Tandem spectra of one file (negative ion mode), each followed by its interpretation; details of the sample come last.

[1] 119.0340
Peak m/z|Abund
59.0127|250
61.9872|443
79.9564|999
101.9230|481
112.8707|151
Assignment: Neutral losses: C2H4O2 to 59.0127. tR 1.7 min. CE 30.

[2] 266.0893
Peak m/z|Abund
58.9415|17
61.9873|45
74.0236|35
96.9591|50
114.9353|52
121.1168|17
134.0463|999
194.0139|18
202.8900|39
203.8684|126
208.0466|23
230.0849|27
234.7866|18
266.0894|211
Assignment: [M-H]- of C10H13N5O4; a weak lead is Adenosine, Nc1ncnc2c1ncn2C1OC(CO)C(O)C1O or something close to it. This scan alone may not settle the call. Estimated probability 0.65. tR 1.7 min. CE 30.
Fragment ions: 134.0463: C5H4N5- (C5H8O4 lost) | 266.0894: precursor
Possible structures for C10H13N5O4 [M-H]- (probability): Adenosine, Nc1ncnc2c1ncn2C1OC(CO)C(O)C1O 0.47 | Nc1nncc2c1ncn2C1OC(CO)C(O)C1O 0.04 | not listed 0.49

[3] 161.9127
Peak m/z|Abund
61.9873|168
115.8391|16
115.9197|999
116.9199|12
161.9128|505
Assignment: Reads as inorganic or metal-containing ion. This scan alone may not settle the call. Estimated probability 0.78. tR 1.6 min. CE 30.

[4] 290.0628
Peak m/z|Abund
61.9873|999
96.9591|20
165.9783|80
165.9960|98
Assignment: Reads as inorganic or metal-containing ion. Estimated probability 0.80. tR 1.6 min. CE 30.

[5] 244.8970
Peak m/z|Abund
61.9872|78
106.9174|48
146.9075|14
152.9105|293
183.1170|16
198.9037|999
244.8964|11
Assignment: Reads as inorganic or metal-containing ion. Estimated probability 0.80. tR 1.7 min. CE 30.

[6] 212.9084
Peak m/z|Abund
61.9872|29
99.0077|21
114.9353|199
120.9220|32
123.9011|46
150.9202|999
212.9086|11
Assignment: Reads as inorganic or metal-containing ion. Estimated probability 0.80. tR 1.6 min. CE 30.

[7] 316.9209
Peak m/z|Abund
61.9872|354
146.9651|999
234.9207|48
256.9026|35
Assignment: Reads as inorganic or metal-containing ion. Estimated probability 0.65. tR 1.6 min. CE 30.

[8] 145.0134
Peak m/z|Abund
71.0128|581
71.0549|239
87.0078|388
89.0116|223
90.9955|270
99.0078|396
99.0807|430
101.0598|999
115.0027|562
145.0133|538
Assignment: Composition C5H5O5-; not identified further. The spectrum may be mixed. tR 1.7 min. CE 30.

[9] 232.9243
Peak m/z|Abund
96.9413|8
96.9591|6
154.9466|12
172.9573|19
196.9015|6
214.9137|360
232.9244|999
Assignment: Reads as inorganic or metal-containing ion. Estimated probability 0.80. tR 1.7 min. CE 30.

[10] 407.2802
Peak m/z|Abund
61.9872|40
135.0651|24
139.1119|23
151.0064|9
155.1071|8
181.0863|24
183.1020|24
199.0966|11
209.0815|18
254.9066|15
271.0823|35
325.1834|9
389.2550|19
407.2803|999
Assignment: Not annotated. tR 1.7 min. CE 30.

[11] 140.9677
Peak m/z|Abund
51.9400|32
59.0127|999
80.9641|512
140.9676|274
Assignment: Ion C2H5O3S2-, likely [M-H]- of C2H6O3S2; structure open. This scan alone may not settle the call. Estimated probability 0.72. The spectrum may be mixed. tR 1.5 min. CE 30.
Fragment ions: 59.0127: C2H3O2- (H2OS2 lost) | 80.9641: HO3S- (C2H4S lost) | 140.9676: precursor
Possible structures for C2H6O3S2 [M-H]- (probability): 2-Mercaptoethanesulfonic acid, O=S(=O)(O)CCS 0.32 | not listed 0.68

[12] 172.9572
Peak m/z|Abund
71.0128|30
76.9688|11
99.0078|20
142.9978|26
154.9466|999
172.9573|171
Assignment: Reads as inorganic or metal-containing ion. Estimated probability 0.80. tR 1.7 min. CE 30.

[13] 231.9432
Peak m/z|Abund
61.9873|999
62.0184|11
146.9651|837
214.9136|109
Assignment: Probably not a sample metabolite as such: salt cluster ion, N3O9Na2-. Estimated probability 0.97. tR 1.6 min. CE 30.

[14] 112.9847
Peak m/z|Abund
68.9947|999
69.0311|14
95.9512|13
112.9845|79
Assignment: [M-H]- of C2HF3O2; a weak lead is Trifluoroacetic acid, O=C(O)C(F)(F)F or something close to it. Estimated probability 0.52. tR 1.6 min. CE 30.
Fragment ions: 68.9947: CF3- (CO2 lost) | 112.9845: precursor
Possible structures for C2HF3O2 [M-H]- (probability): Trifluoroacetic acid, O=C(O)C(F)(F)F 0.49 | not listed 0.51

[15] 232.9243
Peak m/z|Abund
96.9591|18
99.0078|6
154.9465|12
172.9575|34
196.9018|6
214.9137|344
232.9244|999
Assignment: Reads as inorganic or metal-containing ion. Estimated probability 0.80. tR 1.6 min. CE 30.

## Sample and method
Source: Mus musculus
Acquired on: Thermo Q Exactive HF-X Orbitrap
Preparation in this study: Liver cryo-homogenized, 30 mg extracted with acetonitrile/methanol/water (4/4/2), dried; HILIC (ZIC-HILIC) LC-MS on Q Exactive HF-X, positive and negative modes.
Sample metadata: treatment: fed (control); method: HILIC negative mode; genotype: wild type; material: Liver; extract: acetonitrile/methanol/water 4/4/2
Data set: Metabolite analysis of hepatic Pptc7-ko mice under fed or fasting conditions
Accession: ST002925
